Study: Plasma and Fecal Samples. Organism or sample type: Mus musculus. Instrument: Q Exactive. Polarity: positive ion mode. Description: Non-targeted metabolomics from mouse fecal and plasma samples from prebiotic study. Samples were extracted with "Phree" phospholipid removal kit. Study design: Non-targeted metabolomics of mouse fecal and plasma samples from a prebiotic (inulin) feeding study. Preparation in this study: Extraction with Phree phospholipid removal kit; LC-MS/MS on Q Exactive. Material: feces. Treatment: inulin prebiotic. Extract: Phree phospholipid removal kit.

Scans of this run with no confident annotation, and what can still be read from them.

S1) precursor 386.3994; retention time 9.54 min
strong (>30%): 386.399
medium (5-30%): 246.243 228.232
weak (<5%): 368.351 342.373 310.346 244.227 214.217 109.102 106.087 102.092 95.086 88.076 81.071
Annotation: Likely didecyl-bis(2-hydroxyethyl)azanium, CCCCCCCCCC[N+](CCO)(CCO)CCCCCCCCCC or a close isomer (C24H52NO2, [M]+). Class: Organonitrogen compounds. (p = 0.72).
Structure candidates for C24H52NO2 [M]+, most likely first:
didecyl-bis(2-hydroxyethyl)azanium, CCCCCCCCCC[N+](CCO)(CCO)CCCCCCCCCC: 72%
something else: 28%
Fragment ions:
88.076: C4H10NO+
102.092: C5H12NO+
106.087: C4H12NO2+
214.217: C13H28NO+
228.232: C14H30NO+
244.227: C14H30NO2+
246.243: C14H32NO2+
342.373: C22H48NO+ (C2H4O lost)
386.399: precursor

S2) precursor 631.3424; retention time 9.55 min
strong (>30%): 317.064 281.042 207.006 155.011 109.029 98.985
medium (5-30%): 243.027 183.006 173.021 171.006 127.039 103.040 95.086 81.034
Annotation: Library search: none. Formula: undetermined. Fragments with one fitting formula: 127.039 C6H7O3+, 109.029 C6H5O2+, 103.040 C4H7O3+, 95.086 C7H11+, 81.034 C5H5O+.

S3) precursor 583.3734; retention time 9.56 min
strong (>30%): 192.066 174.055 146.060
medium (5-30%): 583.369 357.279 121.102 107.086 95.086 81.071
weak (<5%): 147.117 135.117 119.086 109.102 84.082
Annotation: Likely formula C34H47NO6 ([M+NH4]+, ion C34H51N2O6+). (p = 0.79).
Structure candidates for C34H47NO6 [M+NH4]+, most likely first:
CC(CCC(=O)O)C1CCC2C3C(O)CC4CC(OC(=O)CC5C(=O)Nc6ccccc65)CCC4(C)C3CCC12C (in silico): 13%
CC(CCC(=O)O)C1CCC2C3CC(O)C4CC(OC(=O)CC5C(=O)Nc6ccccc65)CCC4(C)C3CCC12C (in silico): 7%
something else: 80%
Fragment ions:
81.071: C6H9+
84.082: C5H10N+
95.086: C7H11+
107.086: C8H11+
109.102: C8H13+
119.086: C9H11+
121.102: C9H13+
135.117: C10H15+
146.060: C9H8NO+
147.117: C11H15+
174.055: C10H8NO2+
192.066: C10H10NO3+
357.279: C24H37O2+
583.369: precursor

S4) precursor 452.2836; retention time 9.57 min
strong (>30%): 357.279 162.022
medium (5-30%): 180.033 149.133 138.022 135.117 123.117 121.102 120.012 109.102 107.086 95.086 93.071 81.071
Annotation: Likely formula C25H41NO4S ([M+H]+, ion C25H42NO4S+). (p = 0.70).
Structure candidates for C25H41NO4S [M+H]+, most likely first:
CC(=O)NC(CS(=O)CC=C(C)CCC=C(C)CCC=C(C)CCC=C(C)C)C(=O)O: 52%
something else: 48%
Fragment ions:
81.071: C6H9+
93.071: C7H9+
95.086: C7H11+
107.086: C8H11+
109.102: C8H13+
120.012: C3H6NO2S+
121.102: C9H13+
123.117: C9H15+
135.117: C10H15+
138.022: C3H8NO3S+
149.133: C11H17+
162.022: C5H8NO3S+
180.033: C5H10NO4S+
357.279: C24H37O2+ (CH5NO2S lost)

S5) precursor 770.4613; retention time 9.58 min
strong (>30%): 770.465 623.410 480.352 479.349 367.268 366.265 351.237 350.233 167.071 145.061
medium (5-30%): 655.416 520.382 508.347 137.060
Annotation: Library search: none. Formula: undetermined. Fragments with one fitting formula: 145.061 C5H9N2O3+.

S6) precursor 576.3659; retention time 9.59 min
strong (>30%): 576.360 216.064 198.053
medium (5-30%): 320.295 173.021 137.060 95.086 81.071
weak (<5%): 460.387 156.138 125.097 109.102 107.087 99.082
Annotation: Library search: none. Candidate ion formulas, none certain: C29H55NO8P+, score 0.26. Fragments with one fitting formula: 95.086 C7H11+, 81.071 C6H9+.

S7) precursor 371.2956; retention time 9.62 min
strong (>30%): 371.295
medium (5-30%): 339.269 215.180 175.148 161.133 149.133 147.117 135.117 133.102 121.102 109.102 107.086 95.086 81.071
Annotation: Likely Methyl Deoxycholate, COC(=O)CCC(C)C1CCC2C3CCC4CC(O)CCC4(C)C3CC(O)C12C or a close isomer (C25H42O4, [M+H-2H2O]+). Class: Steroids and steroid derivatives. (p = 0.84).
Structure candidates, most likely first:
Methyl Deoxycholate, COC(=O)CCC(C)C1CCC2C3CCC4CC(O)CCC4(C)C3CC(O)C12C as [M+H-2H2O]+: 36%
COC(=O)CCC(C)C1CCC2C3C(O)CC4CC(O)CCC4(C)C3CCC12C as [M+H-2H2O]+: 6%
COC(=O)CCC(C)C1CCC2C3CCC4C=CCCC4(C)C3CC(O)C12C as [M+H-H2O]+: 5%
COC(=O)CCC(C)C1CCC2C3CCC4CC(O)CCC4(C)C3C(O)CC12C as [M+H-2H2O]+: 5%
CC(CCC(=O)O)C1(C)CCC2C3C(O)CC4CC(O)CCC4(C)C3CCC21C as [M+H-2H2O]+: 3%
something else: 45%
Fragment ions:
81.071: C6H9+
95.086: C7H11+
107.086: C8H11+
109.102: C8H13+
121.102: C9H13+
133.102: C10H13+
135.117: C10H15+
147.117: C11H15+
149.133: C11H17+
161.133: C12H17+
175.148: C13H19+
215.180: C16H23+
339.269: C24H35O+ (CH4O lost)
371.295: precursor

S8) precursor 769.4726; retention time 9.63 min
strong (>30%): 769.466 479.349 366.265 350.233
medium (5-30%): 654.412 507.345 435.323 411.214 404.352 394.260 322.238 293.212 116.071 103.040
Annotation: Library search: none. Formula: undetermined. Fragments with one fitting formula: 116.071 C5H10NO2+, 103.040 C4H7O3+.

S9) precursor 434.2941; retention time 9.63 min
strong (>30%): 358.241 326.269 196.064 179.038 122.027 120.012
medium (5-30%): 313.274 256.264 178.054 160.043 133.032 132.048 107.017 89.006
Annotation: Tentatively CCCCCCCCCCCCCCCC(=O)NC(CSCC(O)CO)C(=O)O or a related isomer (C22H43NO5S, [M+H]+). Class: Carboxylic acids and derivatives. (p = 0.51).
Structure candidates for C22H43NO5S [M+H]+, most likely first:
CCCCCCCCCCCCCCCC(=O)NC(CSCC(O)CO)C(=O)O: 51%
CCCCCCCCCCCCCCCC(=O)NC(CSC(CO)CO)C(=O)O: 9%
something else: 40%
Fragment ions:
89.006: C3H5OS+
107.017: C3H7O2S+
120.012: C3H6NO2S+
122.027: C3H8NO2S+
132.048: C5H10NOS+
133.032: C5H9O2S+
160.043: C6H10NO2S+
178.054: C6H12NO3S+
179.038: C6H11O4S+
196.064: C6H14NO4S+
256.264: C16H34NO+
313.274: C19H37O3+
326.269: C19H36NO3+
358.241: C19H36NO3S+ (C3H8O2 lost)

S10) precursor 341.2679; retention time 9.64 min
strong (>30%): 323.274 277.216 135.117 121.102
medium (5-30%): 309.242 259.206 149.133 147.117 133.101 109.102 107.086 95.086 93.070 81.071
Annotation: Likely formula C20H36O4 ([M+H]+, ion C20H37O4+). (p = 0.83).
Structure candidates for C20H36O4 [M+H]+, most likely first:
dimethyl (E)-octadec-9-enedioate, COC(=O)CCCCCCCC=CCCCCCCCC(=O)OC: 34%
something else: 66%
Fragment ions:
81.071: C6H9+
93.070: C7H9+
95.086: C7H11+
107.086: C8H11+
109.102: C8H13+
121.102: C9H13+
133.101: C10H13+
135.117: C10H15+
147.117: C11H15+
149.133: C11H17+
259.206: C18H27O+ (C2H10O3 lost)
277.216: C18H29O2+ (C2H8O2 lost)
309.242: C19H33O3+ (CH4O lost)

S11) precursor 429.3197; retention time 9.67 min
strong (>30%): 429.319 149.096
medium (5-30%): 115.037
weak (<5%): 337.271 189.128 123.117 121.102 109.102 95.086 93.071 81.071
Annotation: Likely formula C22H46O6 ([M+Na]+, ion C22H46NaO6+). (p = 0.74).
Fragment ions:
115.037: C3H8NaO3+
149.096: C10H13O+
429.319: precursor

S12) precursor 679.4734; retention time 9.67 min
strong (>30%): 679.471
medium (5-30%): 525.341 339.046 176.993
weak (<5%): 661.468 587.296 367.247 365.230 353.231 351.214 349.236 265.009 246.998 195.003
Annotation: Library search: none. Formula: undetermined.

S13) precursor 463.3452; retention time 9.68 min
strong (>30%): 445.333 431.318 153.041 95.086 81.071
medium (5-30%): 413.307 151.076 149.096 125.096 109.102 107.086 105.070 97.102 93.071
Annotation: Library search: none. Formula: undetermined. Fragments with one fitting formula: 149.096 C10H13O+, 125.096 C8H13O+, 109.102 C8H13+, 107.086 C8H11+, 105.070 C8H9+, 97.102 C7H13+, 95.086 C7H11+, 93.071 C7H9+, 81.071 C6H9+.

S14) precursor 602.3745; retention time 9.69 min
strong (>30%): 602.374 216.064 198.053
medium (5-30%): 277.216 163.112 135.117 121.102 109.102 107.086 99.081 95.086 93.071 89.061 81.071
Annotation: Best ion formula, uncertain: C27H56NO13+. The call may need more than this one scan. (p = 0.53).
Structure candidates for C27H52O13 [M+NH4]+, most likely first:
C#CCOCCOCCOCCOCCOCCOCCOCCOCCOCCOCCOCCOCCO: 8%
CC(=O)CCCCC(=O)OCCOCCOCCOCCOCCOCCOCCOCCOCCOCCO (in silico): 6%
CC(C)=CC(=O)OCCOCCOCCOCCOCCOCCOCCOCCOCCOCCOCCO: 3%
something else: 83%
Fragment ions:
81.071: C6H9+
89.061: C4H9O2+
93.071: C7H9+
95.086: C7H11+
99.081: C6H11O+
107.086: C8H11+
109.102: C8H13+
121.102: C9H13+
135.117: C10H15+
163.112: C11H15O+
198.053: C9H10O5+•
216.064: C9H12O6+•
277.216: C18H29O2+
602.374: precursor

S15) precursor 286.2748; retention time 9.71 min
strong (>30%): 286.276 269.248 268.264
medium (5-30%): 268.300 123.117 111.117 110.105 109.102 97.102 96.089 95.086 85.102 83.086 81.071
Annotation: Likely Pentadecanoyl Ethanolamide, CCCCCCCCCCCCCCC(=O)NCCO or a close isomer (C17H35NO2, [M+H]+). (p = 0.78).
Structure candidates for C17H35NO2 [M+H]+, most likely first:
Pentadecanoyl Ethanolamide, CCCCCCCCCCCCCCC(=O)NCCO: 10%
something else: 90%
Fragment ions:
81.071: C6H9+
83.086: C6H11+
85.102: C6H13+
95.086: C7H11+
97.102: C7H13+
109.102: C8H13+
111.117: C8H15+
123.117: C9H15+
268.264: C17H34NO+ (H2O lost)
269.248: C17H33O2+ (NH3 lost)
286.276: precursor

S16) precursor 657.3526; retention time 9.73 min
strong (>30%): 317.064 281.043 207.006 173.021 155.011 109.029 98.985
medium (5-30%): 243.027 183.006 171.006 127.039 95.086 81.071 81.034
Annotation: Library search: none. Candidate ion formulas, none certain: C32H54N2O10P+, score 0.15. Fragments with one fitting formula: 127.039 C6H7O3+, 109.029 C6H5O2+, 95.086 C7H11+, 81.071 C6H9+, 81.034 C5H5O+.

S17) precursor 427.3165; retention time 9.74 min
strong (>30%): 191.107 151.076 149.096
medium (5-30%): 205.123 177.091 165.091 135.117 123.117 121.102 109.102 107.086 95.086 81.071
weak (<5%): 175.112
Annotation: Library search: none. Formula: undetermined. Fragments with one fitting formula: 149.096 C10H13O+, 135.117 C10H15+, 123.117 C9H15+, 121.102 C9H13+, 109.102 C8H13+, 107.086 C8H11+, 95.086 C7H11+, 81.071 C6H9+.

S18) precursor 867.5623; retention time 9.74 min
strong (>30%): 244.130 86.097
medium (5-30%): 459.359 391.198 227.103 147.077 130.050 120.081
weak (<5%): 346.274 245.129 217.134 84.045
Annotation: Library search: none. Formula: undetermined. Fragments with one fitting formula: 147.077 C5H11N2O3+, 130.050 C5H8NO3+, 120.081 C8H10N+, 86.097 C5H12N+. Commonly read as 86.097 (leucine or isoleucine immonium), though other structures fit.

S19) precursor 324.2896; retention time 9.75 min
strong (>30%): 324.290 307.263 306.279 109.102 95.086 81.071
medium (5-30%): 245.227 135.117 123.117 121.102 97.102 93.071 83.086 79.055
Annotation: Likely formula C20H37NO2 ([M+H]+, ion C20H38NO2+). (p = 0.97).
Fragment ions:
79.055: C6H7+
81.071: C6H9+
83.086: C6H11+
93.071: C7H9+
95.086: C7H11+
97.102: C7H13+
109.102: C8H13+
121.102: C9H13+
123.117: C9H15+
135.117: C10H15+
245.227: C18H29+ (C2H9NO2 lost)
306.279: C20H36NO+ (H2O lost)
307.263: C20H35O2+ (NH3 lost)
324.290: precursor

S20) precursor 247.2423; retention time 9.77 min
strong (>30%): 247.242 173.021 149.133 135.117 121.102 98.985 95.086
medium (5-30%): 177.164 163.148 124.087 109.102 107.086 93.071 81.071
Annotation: The ion is C18H31+. (p = 0.94).
Structure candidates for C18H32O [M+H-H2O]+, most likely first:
octadeca-7,9,12-trien-6-ol, CCCCCC=CCC=CC=CC(O)CCCCC: 14%
something else: 86%
Fragment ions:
81.071: C6H9+
93.071: C7H9+
95.086: C7H11+
107.086: C8H11+
109.102: C8H13+
121.102: C9H13+
135.117: C10H15+
149.133: C11H17+ (C7H14 lost)
163.148: C12H19+ (C6H12 lost)
177.164: C13H21+ (C5H10 lost)
247.242: precursor

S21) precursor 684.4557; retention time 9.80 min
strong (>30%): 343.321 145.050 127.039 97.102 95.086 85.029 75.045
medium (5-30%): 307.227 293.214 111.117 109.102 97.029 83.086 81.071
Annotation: Best ion formula, uncertain: C33H66NO13+.
Fragment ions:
75.045: C3H7O2+
81.071: C6H9+
83.086: C6H11+
85.029: C4H5O2+
95.086: C7H11+
97.029: C5H5O2+
97.102: C7H13+
109.102: C8H13+
111.117: C8H15+
127.039: C6H7O3+
145.050: C6H9O4+
293.214: C21H27N+•
307.227: C19H31O3+
343.321: C21H43O3+

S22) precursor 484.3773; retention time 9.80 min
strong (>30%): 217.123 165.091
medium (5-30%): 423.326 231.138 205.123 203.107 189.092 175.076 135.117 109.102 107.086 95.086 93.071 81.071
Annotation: Best ion formula, uncertain: C31H50NO3+. (p = 0.67).
Fragment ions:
81.071: C6H9+
93.071: C7H9+
95.086: C7H11+
107.086: C8H11+
109.102: C8H13+
135.117: C10H15+
165.091: C10H13O2+
175.076: C11H11O2+
189.092: C12H13O2+
203.107: C13H15O2+
205.123: C13H17O2+
217.123: C14H17O2+
231.138: C15H19O2+
423.326: C29H43O2+ (C2H7NO lost)

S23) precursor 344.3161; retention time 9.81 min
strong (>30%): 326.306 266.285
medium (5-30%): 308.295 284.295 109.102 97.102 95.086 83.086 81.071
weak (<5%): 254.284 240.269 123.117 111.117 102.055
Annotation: Likely the lipid Cer 20:0;O2 (C20H41NO3, [M+H]+). (p = 0.88).
Fragment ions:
81.071: C6H9+
83.086: C6H11+
95.086: C7H11+
97.102: C7H13+
109.102: C8H13+
123.117: C9H15+
254.284: C17H36N+ (C3H6O3 lost)
266.285: C18H36N+ (C2H6O3 lost)
284.295: C18H38NO+ (C2H4O2 lost)
308.295: C20H38NO+ (2 H2O lost)
326.306: C20H40NO2+ (H2O lost)

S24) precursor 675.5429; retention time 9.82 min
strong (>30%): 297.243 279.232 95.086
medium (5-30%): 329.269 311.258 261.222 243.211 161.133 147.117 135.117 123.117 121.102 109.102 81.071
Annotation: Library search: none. Candidate ion formulas, none certain: C38H75O9+, score 0.60; C37H76N2O6P+, score 0.14. If right, neutral C38H74O9, [M+H]+. Assuming C38H75O9+: assigned ions: 329.269 C19H37O4+, 311.258 C19H35O3+, 297.243 C18H33O3+, 279.232 C18H31O2+, 261.222 C18H29O+, 243.211 C18H27+, 161.133 C12H17+, 147.117 C11H15+, 135.117 C10H15+, 123.117 C9H15+, 121.102 C9H13+, 109.102 C8H13+, 95.086 C7H11+, 81.071 C6H9+.

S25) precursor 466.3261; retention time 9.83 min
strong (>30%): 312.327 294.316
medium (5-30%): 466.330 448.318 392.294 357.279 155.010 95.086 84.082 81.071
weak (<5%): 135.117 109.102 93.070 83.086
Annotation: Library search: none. Candidate ion formulas, none certain: C25H44N3O5+, score 0.35. Fragments with one fitting formula: 95.086 C7H11+, 84.082 C5H10N+, 81.071 C6H9+.

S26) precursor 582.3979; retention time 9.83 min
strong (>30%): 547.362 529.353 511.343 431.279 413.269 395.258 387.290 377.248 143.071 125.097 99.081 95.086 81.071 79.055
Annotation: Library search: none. Formula: undetermined. Mass differences fit H2O + NH3 to 547.362. Fragments with one fitting formula: 143.071 C7H11O3+, 125.097 C8H13O+, 99.081 C6H11O+, 95.086 C7H11+, 81.071 C6H9+, 79.055 C6H7+.

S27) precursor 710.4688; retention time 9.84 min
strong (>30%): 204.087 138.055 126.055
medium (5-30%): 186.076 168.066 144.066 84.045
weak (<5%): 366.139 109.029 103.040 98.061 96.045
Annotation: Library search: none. Formula: undetermined. Fragments with one fitting formula: 144.066 C6H10NO3+, 138.055 C7H8NO2+, 126.055 C6H8NO2+, 84.045 C4H6NO+. Commonly read as 84.045 (glutamate or glutamine fragment), though other structures fit.

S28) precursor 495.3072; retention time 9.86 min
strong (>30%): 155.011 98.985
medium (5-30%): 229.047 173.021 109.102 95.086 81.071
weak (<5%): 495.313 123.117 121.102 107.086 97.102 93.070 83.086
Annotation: Likely formula C24H47O8P ([M+H]+, ion C24H48O8P+). Class: Glycerophospholipids. (p = 0.99).
Fragment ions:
81.071: C6H9+
83.086: C6H11+
95.086: C7H11+
97.102: C7H13+
98.985: H4O4P+
109.102: C8H13+
155.011: C3H8O5P+
173.021: C3H10O6P+
229.047: C6H14O7P+
495.313: precursor

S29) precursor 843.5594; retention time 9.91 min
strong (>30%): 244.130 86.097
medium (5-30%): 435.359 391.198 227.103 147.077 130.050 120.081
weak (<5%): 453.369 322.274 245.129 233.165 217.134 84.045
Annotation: Best ion formula, uncertain: C45H75N6O9+. Class: Polypeptides. (p = 0.79).
Fragment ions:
86.097: C5H12N+
120.081: C8H10N+
130.050: C5H8NO3+
147.077: C5H11N2O3+
227.103: C10H15N2O4+
244.130: C10H18N3O4+
435.359: C26H47N2O3+
